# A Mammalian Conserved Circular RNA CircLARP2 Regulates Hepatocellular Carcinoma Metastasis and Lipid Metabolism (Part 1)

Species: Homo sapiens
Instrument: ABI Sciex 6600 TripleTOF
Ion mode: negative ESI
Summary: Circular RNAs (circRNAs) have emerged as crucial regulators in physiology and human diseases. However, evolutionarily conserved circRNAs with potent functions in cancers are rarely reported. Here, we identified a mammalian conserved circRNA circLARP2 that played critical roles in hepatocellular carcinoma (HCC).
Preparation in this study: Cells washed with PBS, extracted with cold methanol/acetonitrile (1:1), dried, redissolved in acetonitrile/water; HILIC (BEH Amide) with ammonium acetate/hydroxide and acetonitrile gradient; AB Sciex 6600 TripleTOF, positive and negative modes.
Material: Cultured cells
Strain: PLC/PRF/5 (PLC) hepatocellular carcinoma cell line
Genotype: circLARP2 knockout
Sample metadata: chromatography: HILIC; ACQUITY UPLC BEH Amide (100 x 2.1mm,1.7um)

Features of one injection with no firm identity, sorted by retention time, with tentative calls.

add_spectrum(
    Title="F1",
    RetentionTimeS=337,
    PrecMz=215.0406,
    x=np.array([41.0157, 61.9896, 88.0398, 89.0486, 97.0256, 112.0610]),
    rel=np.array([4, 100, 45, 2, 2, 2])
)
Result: Candidate ion formulas, none certain: C6H7N4O5- (89% of fragment height). Fragments with one fitting formula: 88.0398 C3H6NO2-.

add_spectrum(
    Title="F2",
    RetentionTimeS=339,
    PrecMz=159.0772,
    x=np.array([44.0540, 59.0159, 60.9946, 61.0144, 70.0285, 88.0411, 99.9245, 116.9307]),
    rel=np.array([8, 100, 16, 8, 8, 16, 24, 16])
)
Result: The ion is C6H11N2O3-. A better scan would help confirm this. Much of the strong signal is not assigned to this ion.

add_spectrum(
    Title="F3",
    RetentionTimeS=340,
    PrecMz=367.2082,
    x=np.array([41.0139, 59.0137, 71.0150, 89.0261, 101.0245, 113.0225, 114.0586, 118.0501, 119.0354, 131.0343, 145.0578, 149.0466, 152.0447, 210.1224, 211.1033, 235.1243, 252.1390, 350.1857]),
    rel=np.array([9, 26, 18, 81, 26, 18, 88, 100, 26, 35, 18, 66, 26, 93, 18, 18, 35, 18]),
    assignment=["", "C2H3O2-", "C3H3O2-", "", "C4H5O3-", "", "", "C4H8NO3-", "", "C5H7O4-", "", "C6H5N4O-", "", "C5H16N5O4-", "", "", "", "C16H24N5O4-"]
)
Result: C16H27N6O4-; most likely C16H28N6O4 as [M-H]-. No structure assigned. A better scan would help confirm this. (p = 0.71).
Chance of each structure for C16H28N6O4 [M-H]-: H-arg-pro-pro-oh sulfate salt, NC(N)=NCCCC(N)C(=O)N1CCCC1C(=O)N1CCCC1C(=O)O, p=31%; Pro-Arg-Pro, N=C(N)NCCCC(NC(=O)C1CCCN1)C(=O)N1CCCC1C(=O)O, p=6%; other, p=63%

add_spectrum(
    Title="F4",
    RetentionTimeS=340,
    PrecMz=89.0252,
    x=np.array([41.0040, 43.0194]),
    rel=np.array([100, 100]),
    assignment=["C2HO-", "C2H3O-"]
)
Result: The ion is C3H5O3-. (p = 1.00) The spectrum may be mixed.

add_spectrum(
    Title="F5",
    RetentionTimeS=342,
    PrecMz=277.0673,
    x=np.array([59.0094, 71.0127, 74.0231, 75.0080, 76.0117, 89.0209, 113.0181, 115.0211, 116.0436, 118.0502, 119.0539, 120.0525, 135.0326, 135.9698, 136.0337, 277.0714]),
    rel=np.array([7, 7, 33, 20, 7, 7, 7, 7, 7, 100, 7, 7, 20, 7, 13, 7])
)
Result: Fragments with one fitting formula: 118.0502 C4H8NO3-, 75.0080 C2H3O3-, 71.0127 C3H3O2-.

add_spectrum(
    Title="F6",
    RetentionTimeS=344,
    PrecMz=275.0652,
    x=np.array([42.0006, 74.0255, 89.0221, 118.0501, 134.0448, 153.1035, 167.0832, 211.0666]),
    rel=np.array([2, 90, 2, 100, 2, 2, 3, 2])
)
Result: Fragments with one fitting formula: 118.0501 C4H8NO3-, 74.0255 C2H4NO2-.

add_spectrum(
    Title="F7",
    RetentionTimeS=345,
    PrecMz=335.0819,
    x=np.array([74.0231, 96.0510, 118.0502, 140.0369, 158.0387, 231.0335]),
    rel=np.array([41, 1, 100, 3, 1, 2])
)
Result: Candidate ion formulas, none certain: C14H15N4O4S- (95% of fragment height). Fragments with one fitting formula: 118.0502 C4H8NO3-.

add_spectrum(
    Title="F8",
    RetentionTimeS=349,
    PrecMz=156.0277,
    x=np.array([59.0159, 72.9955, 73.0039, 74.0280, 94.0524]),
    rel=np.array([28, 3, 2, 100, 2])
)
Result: Tentative composition C4H7NNaO4-. This ion alone may not settle the call. Much of the strong signal is not assigned to this ion.

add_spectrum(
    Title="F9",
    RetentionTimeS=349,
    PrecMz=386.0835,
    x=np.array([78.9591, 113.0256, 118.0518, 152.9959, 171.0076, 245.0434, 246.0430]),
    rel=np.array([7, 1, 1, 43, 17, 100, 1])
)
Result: Candidate ion formulas, none certain: C17H21ClNO5S- (100% of fragment height).

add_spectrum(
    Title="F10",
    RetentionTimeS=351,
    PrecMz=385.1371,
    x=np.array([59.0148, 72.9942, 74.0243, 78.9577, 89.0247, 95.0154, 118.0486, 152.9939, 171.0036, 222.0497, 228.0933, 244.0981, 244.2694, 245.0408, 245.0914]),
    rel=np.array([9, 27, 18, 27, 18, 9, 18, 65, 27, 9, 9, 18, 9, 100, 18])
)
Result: Fragments with one fitting formula: 89.0247 C3H5O3-, 74.0243 C2H4NO2-, 72.9942 C2HO3-, 59.0148 C2H3O2-.

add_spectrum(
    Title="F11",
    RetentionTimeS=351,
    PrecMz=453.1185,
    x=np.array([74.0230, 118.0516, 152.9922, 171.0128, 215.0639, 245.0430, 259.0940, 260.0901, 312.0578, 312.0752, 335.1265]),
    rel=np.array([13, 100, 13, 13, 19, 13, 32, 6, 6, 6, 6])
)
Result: Candidate ion formulas, none certain: C18H22N4O8P- (100% of fragment height).

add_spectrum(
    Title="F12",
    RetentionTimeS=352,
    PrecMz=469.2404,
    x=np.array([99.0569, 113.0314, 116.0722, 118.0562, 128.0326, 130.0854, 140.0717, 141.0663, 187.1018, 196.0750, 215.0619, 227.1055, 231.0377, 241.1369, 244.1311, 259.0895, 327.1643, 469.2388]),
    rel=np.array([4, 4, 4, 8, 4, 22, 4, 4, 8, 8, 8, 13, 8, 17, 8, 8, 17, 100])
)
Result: Fragments with one fitting formula: 116.0722 C5H10NO2-, 99.0569 C4H7N2O-.

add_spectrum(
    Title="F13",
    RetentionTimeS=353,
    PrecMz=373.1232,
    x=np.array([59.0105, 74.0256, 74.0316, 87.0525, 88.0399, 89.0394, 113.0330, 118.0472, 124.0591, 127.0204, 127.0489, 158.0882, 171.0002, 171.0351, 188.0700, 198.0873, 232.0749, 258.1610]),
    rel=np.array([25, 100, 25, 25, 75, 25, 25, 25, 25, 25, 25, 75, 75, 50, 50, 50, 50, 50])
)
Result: Fragments with one fitting formula: 89.0394 C7H5-, 88.0399 C3H6NO2-, 74.0256 C2H4NO2-. The spectrum may be mixed.

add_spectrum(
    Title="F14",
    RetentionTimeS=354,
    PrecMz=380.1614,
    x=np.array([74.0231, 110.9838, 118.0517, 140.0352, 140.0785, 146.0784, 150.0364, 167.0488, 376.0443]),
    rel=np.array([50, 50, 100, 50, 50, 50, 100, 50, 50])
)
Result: Tentative composition C21H22N3O4-. Much of the strong signal is not assigned to this ion.

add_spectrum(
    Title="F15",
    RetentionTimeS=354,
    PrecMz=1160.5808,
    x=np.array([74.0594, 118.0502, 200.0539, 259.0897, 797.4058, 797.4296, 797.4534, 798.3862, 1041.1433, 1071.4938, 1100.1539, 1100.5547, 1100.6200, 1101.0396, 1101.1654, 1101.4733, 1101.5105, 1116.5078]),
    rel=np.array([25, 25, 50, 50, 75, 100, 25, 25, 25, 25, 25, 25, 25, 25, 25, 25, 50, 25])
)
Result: Neutral losses: C3H9N to 1101.5105. Fragments with one fitting formula: 118.0502 C4H8NO3-. The spectrum may be mixed.

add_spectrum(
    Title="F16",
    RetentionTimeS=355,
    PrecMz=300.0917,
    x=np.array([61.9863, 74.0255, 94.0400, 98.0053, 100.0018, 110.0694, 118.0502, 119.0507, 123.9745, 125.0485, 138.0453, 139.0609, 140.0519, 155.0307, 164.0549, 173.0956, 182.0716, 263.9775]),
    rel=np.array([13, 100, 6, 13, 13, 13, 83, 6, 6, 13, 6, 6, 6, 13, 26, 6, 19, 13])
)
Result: Fragments with one fitting formula: 118.0502 C4H8NO3-, 74.0255 C2H4NO2-.

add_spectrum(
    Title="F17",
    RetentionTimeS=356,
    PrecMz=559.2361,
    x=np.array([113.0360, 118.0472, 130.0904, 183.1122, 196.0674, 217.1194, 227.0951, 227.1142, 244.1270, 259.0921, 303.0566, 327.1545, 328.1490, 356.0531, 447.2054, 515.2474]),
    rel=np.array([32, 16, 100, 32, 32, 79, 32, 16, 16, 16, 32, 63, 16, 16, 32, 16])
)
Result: Not annotated. The spectrum may be mixed.

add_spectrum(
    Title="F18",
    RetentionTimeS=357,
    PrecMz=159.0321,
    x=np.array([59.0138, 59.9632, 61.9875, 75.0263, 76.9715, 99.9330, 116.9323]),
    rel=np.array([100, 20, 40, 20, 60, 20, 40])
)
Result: Likely inorganic or metal-containing ion. (p = 0.65) The spectrum may be mixed.

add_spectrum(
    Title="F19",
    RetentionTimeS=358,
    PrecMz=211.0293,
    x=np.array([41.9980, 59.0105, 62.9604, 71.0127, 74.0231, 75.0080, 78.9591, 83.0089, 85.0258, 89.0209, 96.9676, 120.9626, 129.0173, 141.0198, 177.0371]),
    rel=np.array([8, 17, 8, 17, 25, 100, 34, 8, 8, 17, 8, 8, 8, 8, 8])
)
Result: Candidate ion formulas, none certain: C8H8N2O3P- (38% of fragment height). Fragments with one fitting formula: 75.0080 C2H3O3-. The spectrum may be mixed.

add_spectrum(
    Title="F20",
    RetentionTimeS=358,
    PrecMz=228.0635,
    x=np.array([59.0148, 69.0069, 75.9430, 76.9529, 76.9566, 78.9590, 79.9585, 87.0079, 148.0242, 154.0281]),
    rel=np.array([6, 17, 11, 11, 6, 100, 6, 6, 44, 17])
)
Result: Candidate ion formulas, none certain: C6H15NO6P- (62% of fragment height). Fragments with one fitting formula: 87.0079 C3H3O3-, 59.0148 C2H3O2-.

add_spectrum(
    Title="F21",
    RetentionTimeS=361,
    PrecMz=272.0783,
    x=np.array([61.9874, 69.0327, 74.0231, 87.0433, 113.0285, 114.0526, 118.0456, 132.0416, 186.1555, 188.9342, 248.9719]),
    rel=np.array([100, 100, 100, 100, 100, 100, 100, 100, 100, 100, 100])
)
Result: The ion is C11H14NO7-. This ion alone may not settle the call. Much of the strong signal is not assigned to this ion.

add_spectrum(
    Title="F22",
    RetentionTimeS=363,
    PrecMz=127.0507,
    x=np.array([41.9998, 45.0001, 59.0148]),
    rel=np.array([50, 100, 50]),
    assignment=["CNO-", "", "C2H3O2-"]
)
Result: The ion is C5H7N2O2-. (p = 0.96)

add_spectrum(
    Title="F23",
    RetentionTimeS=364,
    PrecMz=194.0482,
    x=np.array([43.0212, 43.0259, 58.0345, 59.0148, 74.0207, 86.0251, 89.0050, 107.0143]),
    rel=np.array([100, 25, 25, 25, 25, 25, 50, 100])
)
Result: Fragments with one fitting formula: 86.0251 C3H4NO2-, 59.0148 C2H3O2-.

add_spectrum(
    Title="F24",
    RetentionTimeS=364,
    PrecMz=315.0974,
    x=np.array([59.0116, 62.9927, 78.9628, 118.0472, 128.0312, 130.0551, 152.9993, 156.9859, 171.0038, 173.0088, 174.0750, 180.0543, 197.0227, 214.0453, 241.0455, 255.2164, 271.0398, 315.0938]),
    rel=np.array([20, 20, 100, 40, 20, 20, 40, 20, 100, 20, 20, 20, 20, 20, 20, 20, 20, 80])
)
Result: Tentative composition C14H16N2NaO5-. This ion alone may not settle the call.

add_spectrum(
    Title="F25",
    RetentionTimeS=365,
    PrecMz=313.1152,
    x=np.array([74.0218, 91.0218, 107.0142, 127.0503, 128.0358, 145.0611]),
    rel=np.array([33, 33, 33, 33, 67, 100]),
    assignment=["", "", "", "C5H7N2O2-", "C5H6NO3-", "C5H9N2O3-"]
)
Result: Tentative composition C12H17N4O6-. (p = 0.54)
